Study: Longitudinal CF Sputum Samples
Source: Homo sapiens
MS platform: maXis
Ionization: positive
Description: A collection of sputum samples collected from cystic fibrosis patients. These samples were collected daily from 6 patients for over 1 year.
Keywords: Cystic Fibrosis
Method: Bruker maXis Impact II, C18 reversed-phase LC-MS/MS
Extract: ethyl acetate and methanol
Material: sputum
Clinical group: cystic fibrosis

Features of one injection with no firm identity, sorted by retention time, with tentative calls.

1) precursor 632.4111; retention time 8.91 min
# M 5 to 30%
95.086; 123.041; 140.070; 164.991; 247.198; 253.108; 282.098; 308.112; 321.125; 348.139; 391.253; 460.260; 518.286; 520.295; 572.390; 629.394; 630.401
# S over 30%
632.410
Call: Mass differences fit C2H4O2 to 572.390. Small ions: 95.086 C7H11+.

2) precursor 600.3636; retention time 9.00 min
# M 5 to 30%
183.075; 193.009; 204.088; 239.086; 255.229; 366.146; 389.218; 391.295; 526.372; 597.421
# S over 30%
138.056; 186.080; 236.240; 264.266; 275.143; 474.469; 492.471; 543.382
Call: Small ions: 138.056 C7H8NO2+.

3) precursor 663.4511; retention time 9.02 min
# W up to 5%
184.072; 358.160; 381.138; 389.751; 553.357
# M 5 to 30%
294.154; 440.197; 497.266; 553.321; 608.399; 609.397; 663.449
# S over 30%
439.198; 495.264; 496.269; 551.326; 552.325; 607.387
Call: [M+H]+ of C42H63O4P; probably Tris(2,4-di-tert-butylphenyl)phosphate, CC(C)(C)c1ccc(OP(=O)(Oc2ccc(C(C)(C)C)cc2C(C)(C)C)Oc2ccc(C(C)(C)C)cc2C(C)(C)C)c(C(C)(C)C)c1 or a near isomer. Class: Organic phosphoric acids and derivatives. (p = 0.74).
Ranked candidates for C42H63O4P [M+H]+: Tris(2,4-di-tert-butylphenyl)phosphate, CC(C)(C)c1ccc(OP(=O)(Oc2ccc(C(C)(C)C)cc2C(C)(C)C)Oc2ccc(C(C)(C)C)cc2C(C)(C)C)c(C(C)(C)C)c1 0.41 | not listed 0.59
Fragment ions: 495.264 C30H40O4P+ | 551.326 C34H48O4P+ | 607.387 C38H56O4P+ (loss of C4H8) | 663.449 C42H64O4P+ precursor

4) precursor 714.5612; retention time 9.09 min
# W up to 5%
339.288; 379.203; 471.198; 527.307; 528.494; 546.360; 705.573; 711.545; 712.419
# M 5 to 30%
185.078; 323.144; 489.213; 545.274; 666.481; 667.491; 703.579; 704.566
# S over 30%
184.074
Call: Ranked ion formulas (unconfirmed): C44H76NO6+ (37% of fragment height).

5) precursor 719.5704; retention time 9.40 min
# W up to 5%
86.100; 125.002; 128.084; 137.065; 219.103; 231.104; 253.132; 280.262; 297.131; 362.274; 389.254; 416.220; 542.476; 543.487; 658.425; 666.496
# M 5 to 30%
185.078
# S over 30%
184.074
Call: Tentative composition C39H80N2O7P+. (p = 0.58)

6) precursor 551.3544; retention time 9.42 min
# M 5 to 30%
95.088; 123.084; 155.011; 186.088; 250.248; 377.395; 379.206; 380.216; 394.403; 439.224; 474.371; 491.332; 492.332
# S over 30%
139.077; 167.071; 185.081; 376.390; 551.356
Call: Tentative composition C29H52NaO8+. This scan alone may not settle the call.

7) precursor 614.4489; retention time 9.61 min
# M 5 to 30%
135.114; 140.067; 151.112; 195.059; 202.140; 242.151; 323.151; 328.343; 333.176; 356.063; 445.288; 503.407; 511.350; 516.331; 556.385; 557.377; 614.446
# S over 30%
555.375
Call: Tentatively the lipid LPC O-24:1 (C32H66NO6P, [M+Na]+). This scan alone may not settle the call. (p = 0.68).
Fragment ions: 140.067 C5H11NNaO2+ | 151.112 C10H15O+ | 511.350 C27H53NaO5P+ | 555.375 C29H57NaO6P+ (loss of C3H9N) | 614.446 C32H66NNaO6P+ precursor

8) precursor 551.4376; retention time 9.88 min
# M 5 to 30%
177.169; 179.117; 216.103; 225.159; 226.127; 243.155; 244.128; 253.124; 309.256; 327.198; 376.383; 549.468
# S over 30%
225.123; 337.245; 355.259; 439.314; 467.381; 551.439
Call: Tentative composition C32H59N2O5+. This scan alone may not settle the call. (p = 0.73).
Fragment ions: 179.117 C10H15N2O+ | 216.103 C13H14NO2+ | 225.123 C11H17N2O3+ | 225.159 C12H21N2O2+ | 355.259 C19H35N2O4+ | 439.314 C24H43N2O5+ | 467.381 C27H51N2O4+ (loss of C5H8O) | 551.439 C32H59N2O5+ precursor

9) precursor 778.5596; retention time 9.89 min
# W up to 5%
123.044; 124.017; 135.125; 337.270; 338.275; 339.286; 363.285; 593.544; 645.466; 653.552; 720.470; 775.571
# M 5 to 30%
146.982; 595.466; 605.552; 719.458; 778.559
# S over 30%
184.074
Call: Tentatively the lipid PC 33:1;O2 (C41H80NO10P, [M+H]+). (p = 0.58).
Fragment ions: 605.552 C39H73O4+ | 778.559 C41H81NO10P+ precursor

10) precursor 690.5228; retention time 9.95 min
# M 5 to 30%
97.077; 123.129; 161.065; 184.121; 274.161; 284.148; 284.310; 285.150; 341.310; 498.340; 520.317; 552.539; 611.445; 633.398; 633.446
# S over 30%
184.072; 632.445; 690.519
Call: Tentative composition C37H74N2O7P+. What was isolated is the M+1 isotope of that ion.

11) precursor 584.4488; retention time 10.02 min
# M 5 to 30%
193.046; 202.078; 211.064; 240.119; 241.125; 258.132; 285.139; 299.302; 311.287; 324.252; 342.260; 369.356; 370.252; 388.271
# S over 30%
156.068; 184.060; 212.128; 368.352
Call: Tentative composition C33H62NO7+. (p = 0.59).
Fragment ions: 184.060 C8H10NO4+ | 212.128 C11H18NO3+ | 258.132 C12H20NO5+ | 324.252 C19H34NO3+ | 368.352 C23H46NO2+ | 388.271 C20H38NO6+

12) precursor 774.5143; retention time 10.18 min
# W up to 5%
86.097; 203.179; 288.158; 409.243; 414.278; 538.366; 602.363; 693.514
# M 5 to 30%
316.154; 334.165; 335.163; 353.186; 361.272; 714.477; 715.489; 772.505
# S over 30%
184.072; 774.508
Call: Small ions: 86.097 C5H12N+.

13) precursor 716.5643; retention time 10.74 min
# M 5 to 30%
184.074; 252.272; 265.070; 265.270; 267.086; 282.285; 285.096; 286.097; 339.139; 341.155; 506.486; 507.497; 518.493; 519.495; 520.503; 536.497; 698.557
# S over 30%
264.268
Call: Likely formula C40H77NO9 ([M+H]+, ion C40H78NO9+). Class: Sphingolipids. (p = 0.99).
Fragment ions: 184.074 C12H10NO+ | 264.268 C18H34N+ | 265.070 C13H13O6+ | 267.086 C13H15O6+ | 285.096 C13H17O7+ | 518.493 C34H64NO2+ | 698.557 C40H76NO8+ (loss of H2O)

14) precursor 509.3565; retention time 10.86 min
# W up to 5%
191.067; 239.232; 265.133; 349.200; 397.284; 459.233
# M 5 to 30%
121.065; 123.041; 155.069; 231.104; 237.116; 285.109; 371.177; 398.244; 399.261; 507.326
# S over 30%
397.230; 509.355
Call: Ranked ion formulas (unconfirmed): C28H49N2O6+ (72% of fragment height).

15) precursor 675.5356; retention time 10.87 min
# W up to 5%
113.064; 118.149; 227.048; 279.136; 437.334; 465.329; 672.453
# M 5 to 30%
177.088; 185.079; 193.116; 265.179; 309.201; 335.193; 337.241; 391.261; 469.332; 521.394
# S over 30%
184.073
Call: Tentatively the lipid SM 32:1;O2 (C37H75N2O6P, [M+H]+). This scan alone may not settle the call. (p = 0.67).
Fragment ions: 184.073 C5H15NO4P+ | 265.179 C16H25O3+ | 391.261 C20H40O5P+ | 521.394 C28H58O6P+

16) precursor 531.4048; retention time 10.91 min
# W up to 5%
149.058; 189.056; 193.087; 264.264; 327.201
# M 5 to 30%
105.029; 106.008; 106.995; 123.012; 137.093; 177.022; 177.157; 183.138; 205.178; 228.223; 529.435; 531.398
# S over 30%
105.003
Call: Tentative composition C30H59O5S+. Much of the strong signal is not assigned to this ion.

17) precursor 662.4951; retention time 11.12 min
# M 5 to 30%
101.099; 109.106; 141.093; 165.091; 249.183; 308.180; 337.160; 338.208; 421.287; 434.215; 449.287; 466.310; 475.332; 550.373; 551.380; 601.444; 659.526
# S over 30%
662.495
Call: Tentative composition C37H69NNaO7+. Another ion of the same compound would help confirm this.

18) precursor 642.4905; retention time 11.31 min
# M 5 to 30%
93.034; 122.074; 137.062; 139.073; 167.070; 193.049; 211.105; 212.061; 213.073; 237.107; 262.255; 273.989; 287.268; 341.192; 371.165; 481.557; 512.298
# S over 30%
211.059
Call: Tentative composition C36H68NO8+. (p = 0.57).
Fragment ions: 93.034 C6H5O+ | 167.070 C9H11O3+ | 193.049 C10H9O4+ | 211.059 C10H11O5+

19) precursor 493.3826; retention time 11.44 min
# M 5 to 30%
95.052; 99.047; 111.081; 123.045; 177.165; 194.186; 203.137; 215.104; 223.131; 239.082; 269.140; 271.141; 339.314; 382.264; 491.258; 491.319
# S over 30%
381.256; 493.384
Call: Tentative composition C28H54NaO5+. This scan alone may not settle the call. Much of the strong signal is not assigned to this ion.

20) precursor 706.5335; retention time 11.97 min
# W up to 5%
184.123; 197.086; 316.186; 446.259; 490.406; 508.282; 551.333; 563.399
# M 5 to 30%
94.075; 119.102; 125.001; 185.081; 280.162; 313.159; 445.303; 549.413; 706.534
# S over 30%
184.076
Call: Probably PC 30:0, C38H76NO8P, as [M+H]+. (p = 0.75).
Fragment ions: 184.076 C12H10NO+ | 316.186 C12H31NO6P+ | 706.534 C38H77NO8P+ precursor

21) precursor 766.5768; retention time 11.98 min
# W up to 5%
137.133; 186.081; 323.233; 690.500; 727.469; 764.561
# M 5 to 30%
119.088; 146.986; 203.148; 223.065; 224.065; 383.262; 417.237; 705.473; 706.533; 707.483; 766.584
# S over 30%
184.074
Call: Tentative composition C44H81NO7P+. Class: Glycerophospholipids. This scan alone may not settle the call. (p = 0.86).
Fragment ions: 137.133 C10H17+ | 184.074 C12H10NO+ | 417.237 C21H38O6P+

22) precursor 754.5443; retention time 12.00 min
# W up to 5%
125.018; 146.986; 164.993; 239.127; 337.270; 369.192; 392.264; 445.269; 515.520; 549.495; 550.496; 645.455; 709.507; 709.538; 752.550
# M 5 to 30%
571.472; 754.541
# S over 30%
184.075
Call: Probably SM 36:6;O3, C41H73N2O7P, as [M+NH4]+. (p = 0.75).
Fragment ions: 184.075 C12H10NO+ | 754.541 C41H77N3O7P+ precursor

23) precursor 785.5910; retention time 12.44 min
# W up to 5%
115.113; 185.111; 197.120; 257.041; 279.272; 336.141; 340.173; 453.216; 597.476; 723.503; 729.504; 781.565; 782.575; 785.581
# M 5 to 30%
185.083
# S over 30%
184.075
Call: Tentatively the lipid PC 36:3 (C44H82NO8P, [M+H]+). What was isolated is the M+1 isotope of that ion. (p = 0.56)

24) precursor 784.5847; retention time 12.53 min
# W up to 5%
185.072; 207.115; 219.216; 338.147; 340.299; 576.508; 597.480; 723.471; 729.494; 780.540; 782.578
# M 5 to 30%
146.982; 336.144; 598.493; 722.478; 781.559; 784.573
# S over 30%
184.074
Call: Likely formula C44H82NO8P ([M+H]+, ion C44H83NO8P+). Class: Glycerophospholipids. (p = 0.75).
Fragment ions: 184.074 C5H15NO4P+ | 576.508 C33H71NO4P+ | 598.493 C35H69NO4P+

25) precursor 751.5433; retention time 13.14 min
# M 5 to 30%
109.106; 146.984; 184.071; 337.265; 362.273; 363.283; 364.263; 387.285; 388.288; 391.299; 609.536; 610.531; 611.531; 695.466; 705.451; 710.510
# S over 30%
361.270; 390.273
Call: Tentative composition C43H77NO7P+. Class: Glycerophospholipids. What was isolated is the M+1 isotope of that ion. (p = 0.79)

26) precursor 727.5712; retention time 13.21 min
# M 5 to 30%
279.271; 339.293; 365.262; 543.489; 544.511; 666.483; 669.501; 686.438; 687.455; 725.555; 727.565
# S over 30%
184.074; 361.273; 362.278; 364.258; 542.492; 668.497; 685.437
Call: Probably SM 34:0;O2, C39H81N2O6P, as [M+Na]+. Another ion of the same compound would help confirm this. (p = 0.88).
Fragment ions: 668.497 C36H72NNaO6P+ (loss of C3H9N) | 727.565 C39H81N2NaO6P+ precursor
